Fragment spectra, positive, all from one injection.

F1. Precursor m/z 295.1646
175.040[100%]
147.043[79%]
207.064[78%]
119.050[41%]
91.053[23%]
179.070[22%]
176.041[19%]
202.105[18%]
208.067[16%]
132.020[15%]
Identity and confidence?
Likely formula C15H22N2O4 ([M+H]+, ion C15H23N2O4+). Likely class: Carboxylic acids and derivatives. A better scan would help confirm this. tR 4.3 min.
Assigned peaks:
- 119.050 C8H7O+
- 147.043 C9H7O2+
- 179.070 C10H11O3+
- 207.064 C11H11O4+

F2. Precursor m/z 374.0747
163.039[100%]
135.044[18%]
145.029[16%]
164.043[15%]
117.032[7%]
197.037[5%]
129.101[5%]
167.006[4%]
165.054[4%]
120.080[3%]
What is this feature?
Candidate ion formulas, none certain: C13H17N3O8P+ (69% of fragment height). tR 4.3 min.

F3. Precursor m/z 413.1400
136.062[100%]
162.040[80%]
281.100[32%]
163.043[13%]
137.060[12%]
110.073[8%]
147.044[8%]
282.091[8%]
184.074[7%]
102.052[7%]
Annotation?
[M+H]+ of C15H20N6O8, probably N6-Threonylcarbamoyladenosine, CC(O)C(NC(=O)Nc1ncnc2c1ncn2C1OC(CO)C(O)C1O)C(=O)O. Likely class: Purine nucleosides. tR 4.2 min.
Ranked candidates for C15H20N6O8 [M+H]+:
- N6-Threonylcarbamoyladenosine, CC(O)C(NC(=O)Nc1ncnc2c1ncn2C1OC(CO)C(O)C1O)C(=O)O 0.79
- other 0.21
Assigned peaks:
- 136.062 C5H6N5+ protonated adenine
- 137.060 C8H9O2+
- 147.044 C9H7O2+
- 281.100 C10H13N6O4+ (piece *n1cnc2c(NC(=O)NC(C(=O)O)C(C)O)ncnc21)

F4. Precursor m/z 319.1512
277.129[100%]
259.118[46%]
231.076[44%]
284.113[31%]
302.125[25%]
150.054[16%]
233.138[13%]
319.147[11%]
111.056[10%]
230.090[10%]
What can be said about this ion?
Tentative composition C14H19N6O3+. A better scan would help confirm this. tR 4.2 min.
Assigned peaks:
- 111.056 C5H7N2O+
- 150.054 C8H8NO2+
- 231.076 C12H11N2O3+
- 233.138 C12H17N4O+
- 259.118 C13H15N4O2+
- 277.129 C13H17N4O3+
- 284.113 C14H14N5O2+
- 302.125 C14H16N5O3+

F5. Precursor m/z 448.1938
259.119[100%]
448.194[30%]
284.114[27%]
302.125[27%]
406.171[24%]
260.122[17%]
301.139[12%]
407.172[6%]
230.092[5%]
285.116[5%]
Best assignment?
[M+H]+ of C19H25N7O6; best candidate, uncertain: NC1=NC2NCC(CNc3ccc(C(=O)NC(CCC(=O)O)C(=O)O)cc3)NC2C(=O)N1. Likely class: Carboxylic acids and derivatives. tR 4.1 min.
Ranked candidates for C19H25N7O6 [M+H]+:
- NC1=NC2NCC(CNc3ccc(C(=O)NC(CCC(=O)O)C(=O)O)cc3)NC2C(=O)N1 0.58
- other 0.42
Assigned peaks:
- 230.092 C12H12N3O2+
- 302.125 C14H16N5O3+
- 406.171 C18H24N5O6+
- 448.194 C19H26N7O6+ (precursor)

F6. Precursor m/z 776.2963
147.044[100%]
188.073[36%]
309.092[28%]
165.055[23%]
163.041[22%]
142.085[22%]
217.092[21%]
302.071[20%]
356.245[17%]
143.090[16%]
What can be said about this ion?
Tentative composition C34H50NO19+. tR 4.1 min.
Assigned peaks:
- 147.044 C9H7O2+
- 165.055 C9H9O3+
- 302.071 C8H16NO11+
- 309.092 C22H13O2+
- 356.245 C19H34NO5+

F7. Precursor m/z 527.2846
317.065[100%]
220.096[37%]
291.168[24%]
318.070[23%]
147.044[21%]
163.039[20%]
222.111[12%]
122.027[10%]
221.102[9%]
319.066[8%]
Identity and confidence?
Likely formula C28H38N4O6 ([M+H]+, ion C28H39N4O6+). tR 4.2 min.
Ranked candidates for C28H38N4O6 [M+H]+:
- O=C(C=Cc1ccc(O)c(O)c1)NCCCNCCCCNCCCNC(=O)C=Cc1ccc(O)c(O)c1 0.47
- NCCCN(CCCCN(CCCN)C(=O)C=Cc1ccc(O)c(O)c1)C(=O)C=Cc1ccc(O)c(O)c1 0.17
- other 0.36
Assigned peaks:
- 147.044 C9H7O2+
- 163.039 C9H7O3+
- 220.096 C12H14NO3+
- 222.111 C12H16NO3+
- 317.065 C14H11N3O6+•
- 319.066 C13H11N4O6+

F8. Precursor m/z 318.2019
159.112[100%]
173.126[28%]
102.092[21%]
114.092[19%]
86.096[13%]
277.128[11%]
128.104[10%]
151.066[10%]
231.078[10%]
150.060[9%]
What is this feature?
Tentative composition C14H28N3O5+. Likely class: Carboxylic acids and derivatives. tR 4.2 min.
Ranked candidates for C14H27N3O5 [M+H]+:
- Ser-Val-Leu, CC(C)CC(NC(=O)C(NC(=O)C(N)CO)C(C)C)C(=O)O 0.10
- Ser-Val-Ile, CCC(C)C(NC(=O)C(NC(=O)C(N)CO)C(C)C)C(=O)O 0.06
- Val-Ser-Ile, CCC(C)C(NC(=O)C(CO)NC(=O)C(N)C(C)C)C(=O)O 0.05
- Leu-Ser-Val, CC(C)CC(N)C(=O)NC(CO)C(=O)NC(C(=O)O)C(C)C 0.04
- other 0.75
Assigned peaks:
- 86.096 C5H12N+
- 102.092 C5H12NO+
- 114.092 C6H12NO+
- 159.112 C7H15N2O2+

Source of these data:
Organism: Solanum tuberosum
Mass spectrometer: maXis Impact
Study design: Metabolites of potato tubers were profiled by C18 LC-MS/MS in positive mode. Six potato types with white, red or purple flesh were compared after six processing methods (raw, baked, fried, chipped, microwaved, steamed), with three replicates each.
Sample: strain: Purple Majesty; method: C18 reversed-phase, positive polarity, maXis Impact; material: potato tuber; treatment: raw (unprocessed); flesh color: Purple
Project: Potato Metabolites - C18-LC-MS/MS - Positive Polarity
